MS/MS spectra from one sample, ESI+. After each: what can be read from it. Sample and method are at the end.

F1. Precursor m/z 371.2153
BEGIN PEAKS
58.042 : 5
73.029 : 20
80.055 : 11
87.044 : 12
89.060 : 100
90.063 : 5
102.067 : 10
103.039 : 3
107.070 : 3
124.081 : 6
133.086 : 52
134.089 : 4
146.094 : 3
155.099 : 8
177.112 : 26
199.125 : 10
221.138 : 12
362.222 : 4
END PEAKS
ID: Small ions: 133.086 C6H13O3+, 89.060 C4H9O2+, 87.044 C4H7O2+, 73.029 C3H5O2+. Possible markers: 133.086 (polyethylene glycol unit), 89.060 (polyethylene glycol unit). The spectrum may be mixed. RT = 7.7 min Collision energy 30.

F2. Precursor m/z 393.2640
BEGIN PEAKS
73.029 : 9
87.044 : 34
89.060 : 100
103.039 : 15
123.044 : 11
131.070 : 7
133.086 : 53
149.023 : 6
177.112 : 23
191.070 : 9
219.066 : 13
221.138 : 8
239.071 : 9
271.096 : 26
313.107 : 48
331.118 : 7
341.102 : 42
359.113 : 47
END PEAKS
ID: Small ions: 133.086 C6H13O3+, 131.070 C6H11O3+, 123.044 C7H7O2+, 103.039 C4H7O3+, 89.060 C4H9O2+, 87.044 C4H7O2+, 73.029 C3H5O2+. Possible markers: 133.086 (polyethylene glycol unit), 89.060 (polyethylene glycol unit). The spectrum may be mixed. RT = 7.7 min Collision energy 30.

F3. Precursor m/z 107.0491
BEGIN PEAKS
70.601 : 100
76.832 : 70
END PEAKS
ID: Ion formula probably C7H7O+. May be an in-source fragment. Much of the strong signal is not assigned to this ion. RT = 7.7 min Collision energy 30.

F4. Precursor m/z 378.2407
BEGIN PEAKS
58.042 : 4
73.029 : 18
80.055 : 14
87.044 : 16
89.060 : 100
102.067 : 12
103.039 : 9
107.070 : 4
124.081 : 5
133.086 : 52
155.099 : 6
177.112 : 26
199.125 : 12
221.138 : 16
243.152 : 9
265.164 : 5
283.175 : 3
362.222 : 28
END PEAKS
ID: Tentative formulas, best first: C18H37NO5P+ (86% of fragment height). The first would be C18H36NO5P as [M+H]+. Under C18H37NO5P+: peaks explained: 87.044 C4H7O2+, 73.029 C3H5O2+. The spectrum may be mixed. RT = 7.8 min Collision energy 30.

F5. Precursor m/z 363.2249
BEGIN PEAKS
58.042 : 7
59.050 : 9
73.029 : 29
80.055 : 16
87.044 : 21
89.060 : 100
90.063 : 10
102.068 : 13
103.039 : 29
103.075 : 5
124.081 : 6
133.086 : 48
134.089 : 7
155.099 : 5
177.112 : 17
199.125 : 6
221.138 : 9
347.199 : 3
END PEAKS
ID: Small ions: 133.086 C6H13O3+, 103.075 C5H11O2+, 103.039 C4H7O3+, 89.060 C4H9O2+, 87.044 C4H7O2+, 73.029 C3H5O2+, 59.050 C3H7O+. Possible markers: 133.086 (polyethylene glycol unit), 89.060 (polyethylene glycol unit). The spectrum may be mixed. RT = 7.8 min Collision energy 30.

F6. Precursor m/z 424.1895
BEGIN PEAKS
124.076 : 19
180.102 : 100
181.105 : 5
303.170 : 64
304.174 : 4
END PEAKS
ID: Tentative formulas, best first: C20H30N3O5S+ (94% of fragment height). The first would be C20H29N3O5S as [M+H]+. Under C20H30N3O5S+: assigned ions: 303.170 C17H23N2O3+, 180.102 C10H14NO2+, 124.076 C7H10NO+. RT = 7.8 min Collision energy 30.

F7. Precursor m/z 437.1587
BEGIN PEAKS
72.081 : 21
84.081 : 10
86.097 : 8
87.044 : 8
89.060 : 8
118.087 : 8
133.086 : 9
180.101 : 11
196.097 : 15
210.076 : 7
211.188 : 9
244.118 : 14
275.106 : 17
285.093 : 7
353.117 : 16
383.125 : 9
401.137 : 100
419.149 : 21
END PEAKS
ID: Precursor loses H2O to 419.149, 2 H2O to 401.137, C6H10O5 to 275.106. Tentative formulas, best first: C17H29N2O9S+ (92% of fragment height). The first would be C17H28N2O9S as [M+H]+. Under C17H29N2O9S+: fragment formulas: 419.149 C17H27N2O8S+, 401.137 C17H25N2O7S+, 353.117 C16H21N2O5S+, 285.093 C8H17N2O9+, 275.106 C11H19N2O4S+, 244.118 C11H18NO5+, 210.076 C10H12NO4+, 196.097 C10H14NO3+, 180.101 C10H14NO2+, 133.086 C6H13O3+, 118.087 C5H12NO2+, 89.060 C4H9O2+, 87.044 C4H7O2+, 86.097 C5H12N+, 84.081 C5H10N+, 72.081 C4H10N+. RT = 7.8 min Collision energy 30.

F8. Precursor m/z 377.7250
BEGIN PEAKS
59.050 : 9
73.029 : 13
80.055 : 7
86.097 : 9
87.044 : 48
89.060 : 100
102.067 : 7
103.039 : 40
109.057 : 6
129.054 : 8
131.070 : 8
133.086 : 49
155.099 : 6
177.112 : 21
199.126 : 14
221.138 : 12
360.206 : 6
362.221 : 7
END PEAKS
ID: Small ions: 133.086 C6H13O3+, 131.070 C6H11O3+, 103.039 C4H7O3+, 89.060 C4H9O2+, 87.044 C4H7O2+, 86.097 C5H12N+, 73.029 C3H5O2+. Possible markers: 133.086 (polyethylene glycol unit), 89.060 (polyethylene glycol unit). RT = 7.8 min Collision energy 30.

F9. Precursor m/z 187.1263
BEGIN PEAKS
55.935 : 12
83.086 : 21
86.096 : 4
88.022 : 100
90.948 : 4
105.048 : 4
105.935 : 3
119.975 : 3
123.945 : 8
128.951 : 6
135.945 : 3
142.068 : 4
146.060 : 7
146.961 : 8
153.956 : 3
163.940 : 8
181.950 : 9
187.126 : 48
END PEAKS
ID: Tentatively 3-cyclohexyl-1,1-dimethylthiourea, CN(C)C(=S)NC1CCCCC1 or a related isomer (C9H18N2S, [M+H]+). RT = 7.8 min Collision energy 30.
Chance of each structure for C9H18N2S [M+H]+: 3-cyclohexyl-1,1-dimethylthiourea, CN(C)C(=S)NC1CCCCC1 0.46; other 0.54
Assigned peaks: 83.086 C6H11+ (loss of C3H8N2S); 88.022 C3H6NS+ (loss of C6H13N); 142.068 C7H12NS+ (loss of C2H7N); 187.126 C9H19N2S+ (precursor)

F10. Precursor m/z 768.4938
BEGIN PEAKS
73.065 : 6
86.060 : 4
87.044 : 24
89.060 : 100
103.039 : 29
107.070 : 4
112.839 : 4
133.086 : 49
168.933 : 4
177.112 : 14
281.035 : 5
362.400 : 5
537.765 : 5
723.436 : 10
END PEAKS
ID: Ion C34H74NO17+, likely [M+NH4]+ of C34H70O17; structure open. RT = 7.8 min Collision energy 30.
Chance of each structure for C34H70O17 [M+NH4]+: CCOCCOCCOCCOCCOCCOCCOCCOCCOCCOCCOCCOCCOCCOCCOCCOCCO (in silico) 0.14; other 0.86
Assigned peaks: 73.065 C4H9O+; 87.044 C4H7O2+; 89.060 C4H9O2+; 103.039 C4H7O3+; 107.070 C4H11O3+; 133.086 C6H13O3+; 177.112 C8H17O4+; 281.035 C5H13O13+; 723.436 C32H67O17+ (loss of C2H7N)

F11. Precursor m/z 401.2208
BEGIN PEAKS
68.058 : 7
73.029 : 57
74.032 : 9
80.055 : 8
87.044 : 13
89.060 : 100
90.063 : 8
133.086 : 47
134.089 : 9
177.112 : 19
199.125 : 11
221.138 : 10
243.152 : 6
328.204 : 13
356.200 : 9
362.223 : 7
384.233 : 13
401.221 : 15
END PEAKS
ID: Small ions: 133.086 C6H13O3+, 89.060 C4H9O2+, 87.044 C4H7O2+, 73.029 C3H5O2+. Possible markers: 133.086 (polyethylene glycol unit), 89.060 (polyethylene glycol unit). The spectrum may be mixed. RT = 7.8 min Collision energy 30.

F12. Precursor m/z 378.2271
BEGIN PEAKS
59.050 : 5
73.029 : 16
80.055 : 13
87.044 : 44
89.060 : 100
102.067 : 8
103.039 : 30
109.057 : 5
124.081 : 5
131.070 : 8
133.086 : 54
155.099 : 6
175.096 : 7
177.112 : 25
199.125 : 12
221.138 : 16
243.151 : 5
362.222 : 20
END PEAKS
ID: Tentative formulas, best first: C21H32NO5+ (73% of fragment height). Under C21H32NO5+: main product ions: 175.096 C8H15O4+, 131.070 C6H11O3+, 103.039 C4H7O3+, 87.044 C4H7O2+, 73.029 C3H5O2+, 59.050 C3H7O+. The spectrum may be mixed. RT = 7.8 min Collision energy 30.

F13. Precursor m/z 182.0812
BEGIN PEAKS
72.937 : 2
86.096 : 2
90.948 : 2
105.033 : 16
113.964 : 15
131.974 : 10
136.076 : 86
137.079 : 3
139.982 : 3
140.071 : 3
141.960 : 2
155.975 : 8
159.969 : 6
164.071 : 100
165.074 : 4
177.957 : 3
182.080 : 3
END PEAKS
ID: Ion C9H12NO3+, likely [M+H]+ of C9H11NO3; structure open. RT = 7.8 min Collision energy 30.
Assigned peaks: 105.033 C7H5O+ (loss of C2H7NO2); 136.076 C8H10NO+ (loss of CH2O2); 164.071 C9H10NO2+ (loss of H2O); 182.080 C9H12NO3+ (precursor)

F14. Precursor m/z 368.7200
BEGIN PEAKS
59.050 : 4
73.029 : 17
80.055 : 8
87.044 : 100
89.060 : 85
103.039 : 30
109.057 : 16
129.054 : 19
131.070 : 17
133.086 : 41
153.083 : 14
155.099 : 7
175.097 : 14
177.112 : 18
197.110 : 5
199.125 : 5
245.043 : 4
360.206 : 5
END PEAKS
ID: Small ions: 133.086 C6H13O3+, 131.070 C6H11O3+, 129.054 C6H9O3+, 103.039 C4H7O3+, 89.060 C4H9O2+, 87.044 C4H7O2+, 73.029 C3H5O2+. Possible markers: 133.086 (polyethylene glycol unit), 89.060 (polyethylene glycol unit). The spectrum may be mixed. RT = 7.8 min Collision energy 30.

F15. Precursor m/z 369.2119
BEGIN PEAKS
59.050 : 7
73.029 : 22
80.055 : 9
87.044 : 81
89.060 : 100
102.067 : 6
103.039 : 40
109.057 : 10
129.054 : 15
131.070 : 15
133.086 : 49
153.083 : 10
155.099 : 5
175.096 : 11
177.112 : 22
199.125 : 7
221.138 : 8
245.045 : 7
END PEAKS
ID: Probably not a sample metabolite as such: magnesium adduct ion, MgC15H36NO5Cl+. The spectrum may be mixed. RT = 7.8 min Collision energy 30.

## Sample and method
Mass spectrometer: Thermo Scientific Q Exactive Plus
Accession: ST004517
